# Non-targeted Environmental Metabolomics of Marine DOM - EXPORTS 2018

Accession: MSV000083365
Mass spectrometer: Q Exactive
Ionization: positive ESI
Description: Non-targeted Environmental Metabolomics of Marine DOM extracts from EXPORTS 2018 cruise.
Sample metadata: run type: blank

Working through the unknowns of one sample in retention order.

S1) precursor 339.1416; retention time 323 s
80.1062;3,
123.0417;17,
123.0800;4,
153.0517;4 (C6H10NaO3+),
179.0690;5,
181.0846;4,
191.0675;4 (C9H12NaO3+),
209.0784;41 (C9H14NaO4+),
235.1311;8 (C12H20NaO3+),
237.1102;4,
263.8879;4,
265.1030;6,
339.1412;100 (precursor)
Call: Best ion formula, uncertain: C15H24NaO7+.

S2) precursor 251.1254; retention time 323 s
123.0418;2,
159.0209;2,
161.0361;3,
163.0734;2 (C8H12NaO2+ (loss of C4H8O2)),
163.1093;5 (C9H16NaO+ (loss of C3H4O3)),
177.0313;5,
189.1244;2 (C11H18NaO+ (loss of CH2O3)),
193.0835;42,
204.9568;3,
205.0840;3 (C10H14NaO3+ (loss of C2H6O)),
205.1208;2,
233.0587;2,
233.1162;2,
251.1253;100 (precursor)
Call: Likely formula C12H20O4 ([M+Na]+, ion C12H20NaO4+).

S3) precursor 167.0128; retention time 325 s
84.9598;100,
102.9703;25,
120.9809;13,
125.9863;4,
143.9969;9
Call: Reads as inorganic or metal-containing ion.

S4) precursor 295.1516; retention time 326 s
90.9767;45,
123.0416;21,
137.0574;3,
158.9644;19,
179.0681;21,
181.0840;3,
195.0993;18 (C9H16NaO3+),
207.0989;3 (C10H16NaO3+ (loss of C4H8O2)),
209.0778;3 (C9H14NaO4+ (loss of C5H10O)),
221.1155;7 (C11H18NaO3+ (loss of C3H6O2)),
223.0937;4 (C10H16NaO4+ (loss of C4H8O)),
226.9516;5,
237.1098;60,
295.1517;100 (precursor)
Call: Best ion formula, uncertain: C14H24NaO5+.

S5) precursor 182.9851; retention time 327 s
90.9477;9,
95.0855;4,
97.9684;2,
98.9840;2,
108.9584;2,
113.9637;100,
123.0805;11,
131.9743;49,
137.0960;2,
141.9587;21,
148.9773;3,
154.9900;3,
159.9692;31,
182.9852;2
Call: Reads as inorganic or metal-containing ion. This scan alone may not settle the call.

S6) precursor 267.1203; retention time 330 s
123.0419;11,
123.0803;4,
169.0474;4 (C6H10NaO4+ (loss of C6H10O)),
177.0308;6,
179.0682;7,
179.1041;9 (C9H16NaO2+ (loss of C3H4O3)),
193.0833;18,
195.0989;4 (C9H16NaO3+ (loss of C3H4O2)),
209.0782;25 (C9H14NaO4+ (loss of C3H6O)),
213.0308;8,
231.0427;7,
249.0524;43,
249.1078;4,
267.1204;100 (precursor)
Call: Likely formula C12H20O5 ([M+Na]+, ion C12H20NaO5+).

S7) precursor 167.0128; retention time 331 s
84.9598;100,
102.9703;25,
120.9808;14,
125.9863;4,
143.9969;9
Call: Reads as inorganic or metal-containing ion.

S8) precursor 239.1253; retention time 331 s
85.0650;9 (C5H9O+),
89.0599;20 (C4H9O2+),
93.0700;8 (C7H9+),
113.0596;7 (C6H9O2+),
123.0419;29,
123.0805;23,
125.0208;14 (C4H6NaO3+),
125.0957;7 (C8H13O+),
133.0859;12 (C6H13O3+),
139.1124;7 (C9H15O+),
165.0887;100 (C8H14NaO2+ (loss of C3H6O2)),
181.0839;27,
221.1530;8,
239.1257;97 (precursor)
Call: Likely formula C11H20O4 ([M+Na]+, ion C11H20NaO4+).
